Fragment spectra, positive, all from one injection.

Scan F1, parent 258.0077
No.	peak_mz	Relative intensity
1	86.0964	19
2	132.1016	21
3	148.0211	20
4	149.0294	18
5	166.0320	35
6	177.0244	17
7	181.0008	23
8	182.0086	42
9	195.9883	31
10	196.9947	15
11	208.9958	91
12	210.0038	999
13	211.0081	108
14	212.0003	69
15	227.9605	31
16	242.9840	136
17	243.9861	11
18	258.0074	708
Ion formula probably C10H12NOS3+. Estimated probability 0.54. RT 9.1 min.
Structure candidates for C10H11NOS3 [M+H]+, most likely first: CSc1cc(O)c(SC)c2sc(C)nc12 (in silico) 0.13; not listed 0.87
Peaks: 182.0086 C8H8NS2+ (C2H4OS lost); 210.0038 C9H8NOS2+ (CH4S lost); 242.9840 C9H9NOS3+•; 258.0074 C10H12NOS3+ (precursor)

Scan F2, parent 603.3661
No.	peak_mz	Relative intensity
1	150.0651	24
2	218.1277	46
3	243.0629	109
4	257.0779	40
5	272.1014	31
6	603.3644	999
Candidate ion formulas, none certain: C36H52NaO6+, score 0.08. RT 16.6 min.

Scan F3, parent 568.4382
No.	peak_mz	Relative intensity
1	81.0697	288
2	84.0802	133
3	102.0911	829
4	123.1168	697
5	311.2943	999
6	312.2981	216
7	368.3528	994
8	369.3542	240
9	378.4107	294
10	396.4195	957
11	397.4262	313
Candidate ion formulas, none certain: C33H62NO4S+, score 0.75; C36H58NO4+, score 0.17. Assuming C33H62NO4S+: assigned ions: 396.4195 C26H54NO+, 378.4107 C26H52N+, 368.3528 C23H46NO2+, 311.2943 C20H39O2+, 123.1168 C9H15+, 102.0911 C5H12NO+, 84.0802 C5H10N+, 81.0697 C6H9+. RT 15.1 min.

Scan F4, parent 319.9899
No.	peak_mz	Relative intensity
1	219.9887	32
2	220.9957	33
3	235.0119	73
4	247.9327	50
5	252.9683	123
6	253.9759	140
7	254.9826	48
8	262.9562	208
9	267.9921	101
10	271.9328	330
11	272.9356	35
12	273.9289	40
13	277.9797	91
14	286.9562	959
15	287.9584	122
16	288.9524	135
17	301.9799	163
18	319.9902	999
Reads as inorganic or metal-containing ion. Estimated probability 0.80. RT 7.9 min.

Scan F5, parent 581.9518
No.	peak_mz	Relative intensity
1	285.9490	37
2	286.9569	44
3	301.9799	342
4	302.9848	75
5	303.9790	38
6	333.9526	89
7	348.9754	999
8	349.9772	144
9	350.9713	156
Reads as inorganic or metal-containing ion. Estimated probability 0.80. RT 13.7 min.

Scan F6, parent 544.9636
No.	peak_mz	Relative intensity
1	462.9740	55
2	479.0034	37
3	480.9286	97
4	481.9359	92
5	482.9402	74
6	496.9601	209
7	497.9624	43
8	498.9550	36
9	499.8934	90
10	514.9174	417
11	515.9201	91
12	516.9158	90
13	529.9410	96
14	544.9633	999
Reads as inorganic or metal-containing ion. Estimated probability 0.80. RT 12.7 min.

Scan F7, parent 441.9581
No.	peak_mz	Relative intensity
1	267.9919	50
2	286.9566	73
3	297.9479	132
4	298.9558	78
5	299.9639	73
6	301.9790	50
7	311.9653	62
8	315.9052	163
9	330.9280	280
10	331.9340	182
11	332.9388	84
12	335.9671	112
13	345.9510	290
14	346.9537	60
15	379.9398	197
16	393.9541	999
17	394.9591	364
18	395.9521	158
Reads as inorganic or metal-containing ion. Estimated probability 0.80. RT 13.6 min.

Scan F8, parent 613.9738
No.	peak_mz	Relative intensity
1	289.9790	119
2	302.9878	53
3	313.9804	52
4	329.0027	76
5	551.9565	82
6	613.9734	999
Reads as inorganic or metal-containing ion. Estimated probability 0.80. RT 15.5 min.

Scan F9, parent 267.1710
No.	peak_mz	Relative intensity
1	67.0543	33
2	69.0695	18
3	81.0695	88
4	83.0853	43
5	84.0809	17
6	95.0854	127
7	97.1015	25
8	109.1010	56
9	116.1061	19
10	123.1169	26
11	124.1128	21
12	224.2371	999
Low-mass fragments fit 109.1010 C8H13+, 95.0854 C7H11+, 81.0695 C6H9+. RT 9.3 min.

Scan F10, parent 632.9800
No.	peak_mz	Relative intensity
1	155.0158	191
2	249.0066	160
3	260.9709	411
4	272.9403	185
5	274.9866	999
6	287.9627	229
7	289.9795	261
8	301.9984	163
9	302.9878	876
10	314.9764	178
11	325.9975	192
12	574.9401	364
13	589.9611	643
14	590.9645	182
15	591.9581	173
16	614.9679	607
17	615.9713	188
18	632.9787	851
Reads as inorganic or metal-containing ion. Estimated probability 0.80. RT 13.1 min.

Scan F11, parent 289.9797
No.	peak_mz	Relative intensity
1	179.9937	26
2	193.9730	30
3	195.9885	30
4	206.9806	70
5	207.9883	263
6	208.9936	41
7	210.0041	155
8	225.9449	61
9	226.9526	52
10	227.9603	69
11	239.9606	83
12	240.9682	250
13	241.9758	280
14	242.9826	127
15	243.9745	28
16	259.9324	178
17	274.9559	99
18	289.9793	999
Reads as inorganic or metal-containing ion. Estimated probability 0.80. RT 9.4 min.

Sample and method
Species: Burkholderia
Acquired on: impact
Medium: LB
Time: 48 h
Extract: ethyl acetate
Strain: Burkholderia cenocepacia J2315
Dataset: Burkholderia trimethoprim LB
Accession: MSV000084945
